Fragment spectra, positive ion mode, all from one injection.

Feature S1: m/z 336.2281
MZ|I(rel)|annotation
206.1179|100|C12H16NO2+
336.2285|58|C18H30N3O3+ precursor
107.0490|17|C7H7O+
190.9294|6|
258.1237|5|
256.7650|5|
114.0915|5|C6H12NO+
114.1348|5|
60.0561|5|
78.0642|4|
83.9864|4|
56.9911|4|
63.9348|4|
Ion C18H30N3O3+, likely [M+H]+ of C18H29N3O3; structure open. A better scan would help confirm this. Eluted at 1.3 min.
Possible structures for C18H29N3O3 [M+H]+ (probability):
  CC(=O)NCCCCNCCCNC(=O)CCc1ccc(O)cc1 (in silico), p=0.20
  none of these, p=0.80

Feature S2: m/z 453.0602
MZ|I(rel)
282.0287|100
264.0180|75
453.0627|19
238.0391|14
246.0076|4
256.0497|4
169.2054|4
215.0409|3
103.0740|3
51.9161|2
Formula candidates: C18H17N2O10S+ (85% of fragment height). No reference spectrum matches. Eluted at 1.7 min.

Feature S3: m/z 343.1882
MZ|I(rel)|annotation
343.1884|100|C17H23N6O2+ precursor
284.1392|70|C16H18N3O2+ loss of CH5N3
130.0652|33|C9H8N+
155.0816|30|C7H11N2O2+
326.1619|15|C17H20N5O2+ loss of NH3
153.0662|15|C7H9N2O2+
170.0610|11|C11H8NO+
283.1554|8|C16H19N4O+ loss of CH4N2O
132.0809|8|C9H10N+
197.1026|6|C8H13N4O2+
239.1187|3|
115.0867|2|
86.0966|2|
285.1412|2|
70.0656|2|
110.0718|2|
152.0827|2|
112.0869|2|
60.0561|2|
Tentatively NC(N)=NCCCC1NC(=O)C(Cc2c[nH]c3ccccc23)NC1=O or a related isomer (C17H22N6O2, [M+H]+). Class: Indoles and derivatives. Eluted at 1.1 min.
Possible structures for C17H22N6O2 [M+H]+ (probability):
  NC(N)=NCCCC1NC(=O)C(Cc2c[nH]c3ccccc23)NC1=O, p=0.56
  none of these, p=0.44

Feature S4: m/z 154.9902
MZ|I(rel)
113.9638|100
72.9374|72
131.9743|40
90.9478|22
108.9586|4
Reads as inorganic or metal-containing ion. Eluted at 1.8 min.

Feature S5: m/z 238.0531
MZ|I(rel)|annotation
238.0530|100|C11H12NO3S+ precursor
192.0481|16|C10H10NOS+ loss of CH2O2
150.0370|11|C8H8NS+ loss of C3H4O3
106.8936|7|
121.0889|7|C8H11N+•
Ion C11H12NO3S+, likely [M+H]+ of C11H11NO3S; structure open. Eluted at 1.8 min.
Possible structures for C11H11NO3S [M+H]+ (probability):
  2-(4-oxo-3,5-dihydro-2H-1,5-benzothiazepin-3-yl)acetic acid, O=C(O)CC1CSc2ccccc2NC1=O, p=0.12
  3-(1,3-benzothiazol-2-yl)-2-methoxypropanoic acid, COC(Cc1nc2ccccc2s1)C(=O)O, p=0.07
  2-(7-methyl-3-oxo-4H-1,4-benzothiazin-2-yl)acetic acid, Cc1ccc2c(c1)SC(CC(=O)O)C(=O)N2, p=0.07
  none of these, p=0.74

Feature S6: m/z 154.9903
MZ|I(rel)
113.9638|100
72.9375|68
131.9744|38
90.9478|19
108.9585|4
Reads as inorganic or metal-containing ion. Eluted at 1.2 min.

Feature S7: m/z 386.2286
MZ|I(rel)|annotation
386.2285|100|C18H32N3O6+ precursor
110.0714|33|C5H8N3+
340.2240|26|C17H30N3O4+ loss of CH2O2
95.0605|9|C5H7N2+
156.0766|8|C6H10N3O2+
125.9511|6|
153.9912|6|
279.9230|6|
121.8345|6|
59.0313|5|
189.0172|5|
Best ion formula, uncertain: C18H32N3O6+. Class: Carboxylic acids and derivatives. Eluted at 1.6 min.

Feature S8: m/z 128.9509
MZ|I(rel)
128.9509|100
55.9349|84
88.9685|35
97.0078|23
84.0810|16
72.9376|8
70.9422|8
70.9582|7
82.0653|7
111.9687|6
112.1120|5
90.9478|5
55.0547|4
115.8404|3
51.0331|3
Reads as inorganic or metal-containing ion. Eluted at 1.3 min.

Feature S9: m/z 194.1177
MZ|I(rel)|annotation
194.1177|100|C11H16NO2+ precursor
135.0441|63|C8H7O2+ loss of C3H9N
58.0656|19|C3H8N+
91.9127|5|
107.0492|2|
150.0548|2|
[M]+ of C11H16NO2; best candidate, uncertain: (4-carboxyphenyl)methyl-trimethylazanium, C[N+](C)(C)Cc1ccc(C(=O)O)cc1. Eluted at 1.1 min.
Possible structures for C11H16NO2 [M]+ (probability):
  (4-carboxyphenyl)methyl-trimethylazanium, C[N+](C)(C)Cc1ccc(C(=O)O)cc1, p=0.58
  (3-carboxyphenyl)methyl-trimethylazanium, C[N+](C)(C)Cc1cccc(C(=O)O)c1, p=0.06
  none of these, p=0.36

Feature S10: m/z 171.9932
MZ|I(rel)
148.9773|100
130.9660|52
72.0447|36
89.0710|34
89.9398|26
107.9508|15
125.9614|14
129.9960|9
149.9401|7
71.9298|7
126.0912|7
Reads as inorganic or metal-containing ion. Eluted at 1.5 min.

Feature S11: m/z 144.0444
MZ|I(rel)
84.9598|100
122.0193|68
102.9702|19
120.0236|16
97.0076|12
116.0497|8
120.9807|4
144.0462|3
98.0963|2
Best ion formula, uncertain: C9H6NO+. A better scan would help confirm this. Some main peaks are unassigned, so the spectrum may be mixed. Eluted at 1.5 min.

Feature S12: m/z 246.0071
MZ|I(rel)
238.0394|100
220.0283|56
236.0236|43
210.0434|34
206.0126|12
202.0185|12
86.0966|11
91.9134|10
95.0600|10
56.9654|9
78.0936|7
Precursor loses CO2 to 202.0185. Formula: undetermined. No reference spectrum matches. Eluted at 1.6 min.

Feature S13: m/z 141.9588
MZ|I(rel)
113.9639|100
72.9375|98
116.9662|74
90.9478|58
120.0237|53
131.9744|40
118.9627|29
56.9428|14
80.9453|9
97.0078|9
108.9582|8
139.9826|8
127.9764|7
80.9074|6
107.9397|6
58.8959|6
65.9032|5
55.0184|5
Reads as inorganic or metal-containing ion. Eluted at 1.1 min.

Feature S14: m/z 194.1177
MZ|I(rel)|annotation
194.1177|100|C11H16NO2+ precursor
135.0442|67|C8H7O2+ loss of C3H9N
58.0656|22|C3H8N+
107.0491|4|C7H7O+ loss of C4H9NO
[M]+ of C11H16NO2; best candidate, uncertain: (4-carboxyphenyl)methyl-trimethylazanium, C[N+](C)(C)Cc1ccc(C(=O)O)cc1. Eluted at 1.6 min.
Possible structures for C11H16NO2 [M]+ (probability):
  (4-carboxyphenyl)methyl-trimethylazanium, C[N+](C)(C)Cc1ccc(C(=O)O)cc1, p=0.58
  (3-carboxyphenyl)methyl-trimethylazanium, C[N+](C)(C)Cc1cccc(C(=O)O)c1, p=0.06
  none of these, p=0.36

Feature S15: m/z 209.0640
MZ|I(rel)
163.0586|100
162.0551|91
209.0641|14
The ion is C10H10NO4+. What was isolated is the M+1 isotope of that ion. Eluted at 1.6 min.

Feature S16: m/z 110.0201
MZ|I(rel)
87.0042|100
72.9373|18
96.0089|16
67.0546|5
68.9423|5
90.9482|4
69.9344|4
Likely magnesium adduct ion: MgC2H4N3O+. A better scan would help confirm this. Eluted at 1.8 min.

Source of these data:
Organism or sample type: Mus musculus
Acquired on: Q Exactive
Study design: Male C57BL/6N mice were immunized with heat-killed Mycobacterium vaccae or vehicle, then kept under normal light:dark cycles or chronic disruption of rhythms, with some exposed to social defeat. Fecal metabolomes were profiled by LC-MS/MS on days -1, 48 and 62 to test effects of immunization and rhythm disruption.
Run details: latitude and longitude as deposited: 40.10 N, 107.25 W; setting: chronic disruption of rhythms; method: C18 reverse phase, positive mode, Q Exactive; strain: C57BL/6N; social defeat: SD; time: day -1; material: feces; treatment: vehicle (borate-buffered saline)
Dataset: ONR Primary - Stool
